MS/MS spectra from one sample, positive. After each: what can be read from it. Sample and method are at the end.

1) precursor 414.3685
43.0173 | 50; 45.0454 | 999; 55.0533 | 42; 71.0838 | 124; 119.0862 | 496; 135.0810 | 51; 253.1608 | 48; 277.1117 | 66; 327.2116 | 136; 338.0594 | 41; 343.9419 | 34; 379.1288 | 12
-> Tentative formulas, best first: C23H48N3O3+, score 0.58. Top candidate: [M+H]+ of C23H47N3O3. If C23H48N3O3+: peaks explained: 135.0810 C9H11O+, 119.0862 C9H11+. It comes off at 15.5 min.

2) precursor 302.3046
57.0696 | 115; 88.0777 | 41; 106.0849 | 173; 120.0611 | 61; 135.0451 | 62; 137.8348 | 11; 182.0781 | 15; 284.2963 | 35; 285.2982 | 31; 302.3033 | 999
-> Ion formula C18H40NO2+; adduct and structure open. It comes off at 15.5 min.

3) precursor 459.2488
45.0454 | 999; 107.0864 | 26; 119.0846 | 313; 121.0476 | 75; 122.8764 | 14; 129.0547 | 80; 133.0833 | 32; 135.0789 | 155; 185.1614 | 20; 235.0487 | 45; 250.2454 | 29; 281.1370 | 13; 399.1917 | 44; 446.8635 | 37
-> Ion formula probably C21H41NaO7P+. Another ion of the same compound would help confirm this. Some main peaks are unassigned, so the spectrum may be mixed. It comes off at 15.7 min.

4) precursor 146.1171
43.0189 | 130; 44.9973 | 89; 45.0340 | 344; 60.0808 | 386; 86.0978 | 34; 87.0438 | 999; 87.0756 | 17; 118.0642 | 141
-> Assigned ions: 87.0438 C4H7O2+, 60.0808 C3H10N+, 45.0340 C2H5O+, 44.9973 CHO2+. Ion C7H16NO2+, likely [M]+ of C7H16NO2; structure open. Confidence 0.89. It comes off at 16.6 min.
Possible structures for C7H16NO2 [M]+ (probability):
- 49% Deoxycarnitine, C[N+](C)(C)CCCC(=O)O
- 10% Acetylcholine, CC(=O)OCC[N+](C)(C)C
- 41% none of these

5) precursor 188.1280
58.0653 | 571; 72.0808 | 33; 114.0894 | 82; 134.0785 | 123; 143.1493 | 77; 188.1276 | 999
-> Ion C9H18NO3+, likely [M+H]+ of C9H17NO3; structure open. Confidence 0.89. It comes off at 17.0 min.

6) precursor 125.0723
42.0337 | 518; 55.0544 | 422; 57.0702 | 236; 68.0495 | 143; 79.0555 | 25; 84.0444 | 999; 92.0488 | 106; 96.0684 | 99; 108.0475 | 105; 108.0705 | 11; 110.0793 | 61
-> Fragments with one fitting formula: 84.0444 C4H6NO+, 68.0495 C4H6N+, 57.0702 C4H9+, 55.0544 C4H7+, 42.0337 C2H4N+. Often a marker: 84.0444 (glutamate or glutamine fragment); isomers are possible. It comes off at 17.3 min.

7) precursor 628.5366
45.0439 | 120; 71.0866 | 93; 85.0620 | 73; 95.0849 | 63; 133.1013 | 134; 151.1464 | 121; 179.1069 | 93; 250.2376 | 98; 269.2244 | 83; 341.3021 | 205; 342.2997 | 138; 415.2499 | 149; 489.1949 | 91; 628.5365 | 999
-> Fragments with one fitting formula: 133.1013 C10H13+, 95.0849 C7H11+. It comes off at 17.9 min.

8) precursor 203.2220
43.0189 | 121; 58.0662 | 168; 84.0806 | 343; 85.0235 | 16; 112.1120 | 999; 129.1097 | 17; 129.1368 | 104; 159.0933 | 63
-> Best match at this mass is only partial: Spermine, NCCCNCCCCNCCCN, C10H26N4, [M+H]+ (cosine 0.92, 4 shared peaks). It comes off at 17.9 min.

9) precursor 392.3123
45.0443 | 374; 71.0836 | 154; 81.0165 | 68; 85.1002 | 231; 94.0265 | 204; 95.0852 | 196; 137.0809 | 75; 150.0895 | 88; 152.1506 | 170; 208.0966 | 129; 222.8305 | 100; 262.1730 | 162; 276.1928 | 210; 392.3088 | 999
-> Fragments with one fitting formula: 95.0852 C7H11+, 85.1002 C6H13+. It comes off at 17.9 min.

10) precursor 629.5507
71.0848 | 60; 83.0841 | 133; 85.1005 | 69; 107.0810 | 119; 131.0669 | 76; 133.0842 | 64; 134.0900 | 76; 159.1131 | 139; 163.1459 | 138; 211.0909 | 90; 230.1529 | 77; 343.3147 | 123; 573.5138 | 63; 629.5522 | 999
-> Fragments with one fitting formula: 107.0810 C3H11N2O2+, 85.1005 C6H13+, 71.0848 C5H11+. It comes off at 18.0 min.

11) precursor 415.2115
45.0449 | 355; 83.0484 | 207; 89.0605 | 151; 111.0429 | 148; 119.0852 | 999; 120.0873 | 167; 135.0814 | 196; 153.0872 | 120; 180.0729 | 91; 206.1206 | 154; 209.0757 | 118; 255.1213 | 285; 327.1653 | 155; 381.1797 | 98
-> Assigned ions: 255.1213 C13H19O5+, 119.0852 C9H11+, 83.0484 C5H7O+. Ion C24H31O6+, likely [M+H]+ of C24H30O6; structure open. Confidence 0.72. It comes off at 18.1 min.

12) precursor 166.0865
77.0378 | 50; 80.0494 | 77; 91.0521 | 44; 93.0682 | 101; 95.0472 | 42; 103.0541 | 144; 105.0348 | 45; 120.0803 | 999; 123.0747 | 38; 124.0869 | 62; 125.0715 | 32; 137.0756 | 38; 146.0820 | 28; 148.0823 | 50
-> Ion C9H12NO2+, likely [M+H]+ of C9H11NO2; structure open. This scan alone may not settle the call. Confidence 0.77. It comes off at 18.1 min.

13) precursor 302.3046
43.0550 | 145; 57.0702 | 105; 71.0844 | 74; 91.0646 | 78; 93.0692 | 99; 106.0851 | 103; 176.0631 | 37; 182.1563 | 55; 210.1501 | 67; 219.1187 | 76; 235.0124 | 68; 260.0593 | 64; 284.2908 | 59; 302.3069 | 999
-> Tentative formulas, best first: C18H40NO2+, score 0.79. Top candidate: [M+H]+ of C18H39NO2. If C18H40NO2+: fragments: 106.0851 C4H12NO2+, 93.0692 C7H9+, 71.0844 C5H11+, 57.0702 C4H9+, 43.0550 C3H7+. It comes off at 18.3 min.

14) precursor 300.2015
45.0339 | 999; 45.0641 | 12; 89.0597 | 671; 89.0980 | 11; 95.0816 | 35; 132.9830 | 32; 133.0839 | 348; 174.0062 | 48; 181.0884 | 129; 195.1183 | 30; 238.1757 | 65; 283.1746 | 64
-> Fragments: 283.1746 C12H27O7+, 89.0597 C4H9O2+, 45.0339 C2H5O+. Likely Hexaethylene glycol, OCCOCCOCCOCCOCCOCCO (C12H26O7, [M+NH4]+). Confidence 0.90. It comes off at 18.9 min.
Possible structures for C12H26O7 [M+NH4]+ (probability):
- 90% Hexaethylene glycol, OCCOCCOCCOCCOCCOCCO
- 10% none of these

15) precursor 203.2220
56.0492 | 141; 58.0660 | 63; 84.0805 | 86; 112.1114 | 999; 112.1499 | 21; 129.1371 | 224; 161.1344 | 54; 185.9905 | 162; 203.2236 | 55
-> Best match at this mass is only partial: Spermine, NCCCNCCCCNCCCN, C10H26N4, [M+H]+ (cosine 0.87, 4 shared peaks). It comes off at 19.0 min.

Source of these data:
Organism: Homo sapiens
Acquired on: 6545 Q-TOF LC/MS
Study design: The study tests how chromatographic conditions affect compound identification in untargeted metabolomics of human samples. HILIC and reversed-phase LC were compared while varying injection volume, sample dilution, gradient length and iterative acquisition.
Dose: 2 uL injection
Study: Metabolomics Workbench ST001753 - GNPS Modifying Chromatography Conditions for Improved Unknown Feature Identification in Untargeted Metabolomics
